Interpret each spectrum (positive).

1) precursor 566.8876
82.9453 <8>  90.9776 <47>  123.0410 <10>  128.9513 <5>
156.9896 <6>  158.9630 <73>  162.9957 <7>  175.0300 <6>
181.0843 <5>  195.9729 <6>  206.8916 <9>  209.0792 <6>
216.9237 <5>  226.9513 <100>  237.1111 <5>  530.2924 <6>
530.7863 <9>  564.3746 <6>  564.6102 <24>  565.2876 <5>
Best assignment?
Reads as inorganic or metal-containing ion. Confidence 0.80. It comes off at 725 s.

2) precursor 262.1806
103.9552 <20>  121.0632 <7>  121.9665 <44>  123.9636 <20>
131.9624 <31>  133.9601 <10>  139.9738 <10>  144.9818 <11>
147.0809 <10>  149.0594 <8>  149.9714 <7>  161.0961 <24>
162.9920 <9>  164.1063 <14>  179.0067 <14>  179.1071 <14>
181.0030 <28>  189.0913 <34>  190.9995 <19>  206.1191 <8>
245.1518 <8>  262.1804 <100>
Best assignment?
Ion formula C16H24NO2+; adduct and structure open. A better scan would help confirm this. Much of the strong signal is not assigned to this ion. It comes off at 727 s.

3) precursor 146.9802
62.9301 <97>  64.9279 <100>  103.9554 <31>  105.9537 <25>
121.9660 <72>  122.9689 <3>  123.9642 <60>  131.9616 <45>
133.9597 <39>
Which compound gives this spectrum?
Reads as inorganic or metal-containing ion. Confidence 0.80. It comes off at 728 s.

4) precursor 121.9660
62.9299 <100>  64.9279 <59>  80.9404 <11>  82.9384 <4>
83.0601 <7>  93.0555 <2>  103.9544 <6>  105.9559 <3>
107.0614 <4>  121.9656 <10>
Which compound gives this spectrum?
Reads as inorganic or metal-containing ion. Confidence 0.80. It comes off at 729 s.

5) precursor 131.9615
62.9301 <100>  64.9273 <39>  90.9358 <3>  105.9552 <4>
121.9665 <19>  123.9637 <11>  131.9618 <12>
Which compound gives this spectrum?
Reads as inorganic or metal-containing ion. Confidence 0.80. It comes off at 729 s.

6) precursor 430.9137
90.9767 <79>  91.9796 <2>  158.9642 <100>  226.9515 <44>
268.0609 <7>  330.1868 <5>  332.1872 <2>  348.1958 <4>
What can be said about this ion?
Reads as salt cluster ion (C6H6O12Na7+). Confidence 0.84. It comes off at 729 s.

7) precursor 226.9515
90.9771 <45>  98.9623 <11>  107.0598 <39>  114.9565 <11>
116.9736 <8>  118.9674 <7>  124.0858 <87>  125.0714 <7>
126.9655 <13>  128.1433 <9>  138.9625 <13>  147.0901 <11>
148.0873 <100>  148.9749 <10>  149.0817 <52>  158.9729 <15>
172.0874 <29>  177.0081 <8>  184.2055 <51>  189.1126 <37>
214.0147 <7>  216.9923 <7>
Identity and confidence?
Reads as inorganic or metal-containing ion. A better scan would help confirm this. Confidence 0.78. It comes off at 730 s.

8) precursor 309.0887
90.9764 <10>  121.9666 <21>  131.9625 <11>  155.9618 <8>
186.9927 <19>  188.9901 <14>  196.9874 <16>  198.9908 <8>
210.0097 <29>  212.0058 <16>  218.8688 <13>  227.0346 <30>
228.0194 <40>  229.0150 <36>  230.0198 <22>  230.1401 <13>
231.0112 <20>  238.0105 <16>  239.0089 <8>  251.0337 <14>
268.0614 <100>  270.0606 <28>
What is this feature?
Formula: undetermined. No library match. It comes off at 730 s.

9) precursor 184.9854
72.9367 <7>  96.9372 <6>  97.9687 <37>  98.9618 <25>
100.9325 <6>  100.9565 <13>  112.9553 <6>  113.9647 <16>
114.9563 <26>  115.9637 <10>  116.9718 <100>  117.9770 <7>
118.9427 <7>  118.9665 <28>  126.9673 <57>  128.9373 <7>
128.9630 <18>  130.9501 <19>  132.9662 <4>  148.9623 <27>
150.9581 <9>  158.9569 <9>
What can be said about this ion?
Reads as inorganic or metal-containing ion. Confidence 0.80. It comes off at 732 s.

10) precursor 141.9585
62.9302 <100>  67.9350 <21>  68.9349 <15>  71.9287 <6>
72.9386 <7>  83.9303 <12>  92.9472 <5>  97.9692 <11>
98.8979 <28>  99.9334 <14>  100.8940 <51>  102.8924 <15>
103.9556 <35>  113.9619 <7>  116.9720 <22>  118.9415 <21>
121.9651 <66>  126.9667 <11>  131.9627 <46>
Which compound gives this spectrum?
Reads as inorganic or metal-containing ion. Confidence 0.80. It comes off at 733 s.

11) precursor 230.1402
84.9593 <12>  105.9365 <5>  107.0613 <15>[C6H7N2+ (loss of C6H9N3)]  115.9637 <5>
117.9556 <5>  118.9434 <8>  118.9681 <10>  120.9669 <5>
124.0865 <52>[C6H10N3+ (loss of C6H6N2)]  125.0902 <7>  128.9454 <6>  128.9656 <8>
131.9290 <6>  135.9448 <6>  136.9555 <5>  138.9614 <6>
145.9284 <6>  148.0868 <37>[C8H10N3+ (loss of C4H6N2)]  149.0821 <25>[C7H9N4+ (loss of C5H7N)]  163.9322 <5>
189.1145 <15>  230.1409 <100>[C12H16N5+ (precursor)]
What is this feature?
Tentative composition C12H16N5+. A better scan would help confirm this. Confidence 0.81. It comes off at 734 s.

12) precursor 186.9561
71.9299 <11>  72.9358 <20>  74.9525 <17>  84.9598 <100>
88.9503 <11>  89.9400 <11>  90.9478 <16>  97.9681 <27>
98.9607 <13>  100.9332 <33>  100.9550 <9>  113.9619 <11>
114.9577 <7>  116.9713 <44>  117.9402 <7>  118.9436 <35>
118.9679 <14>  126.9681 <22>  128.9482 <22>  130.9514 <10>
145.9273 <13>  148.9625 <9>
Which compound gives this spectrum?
Reads as inorganic or metal-containing ion. Confidence 0.80. It comes off at 738 s.

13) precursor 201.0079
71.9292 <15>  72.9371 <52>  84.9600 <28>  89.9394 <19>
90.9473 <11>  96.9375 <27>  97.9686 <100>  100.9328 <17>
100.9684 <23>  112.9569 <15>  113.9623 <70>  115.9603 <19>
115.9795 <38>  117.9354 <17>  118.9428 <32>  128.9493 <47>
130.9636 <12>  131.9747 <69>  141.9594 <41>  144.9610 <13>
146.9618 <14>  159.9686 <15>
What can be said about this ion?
Reads as inorganic or metal-containing ion. Confidence 0.80. It comes off at 739 s.

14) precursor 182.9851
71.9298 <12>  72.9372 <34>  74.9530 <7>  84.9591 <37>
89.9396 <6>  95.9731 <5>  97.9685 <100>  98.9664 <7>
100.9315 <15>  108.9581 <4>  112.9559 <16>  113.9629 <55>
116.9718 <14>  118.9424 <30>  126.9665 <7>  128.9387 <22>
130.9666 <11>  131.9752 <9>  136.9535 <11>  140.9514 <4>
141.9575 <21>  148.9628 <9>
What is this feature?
Reads as inorganic or metal-containing ion. Confidence 0.80. It comes off at 743 s.

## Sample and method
MS platform: maXis
Method: C18 positive ESI maXis
Run type: blank
Study: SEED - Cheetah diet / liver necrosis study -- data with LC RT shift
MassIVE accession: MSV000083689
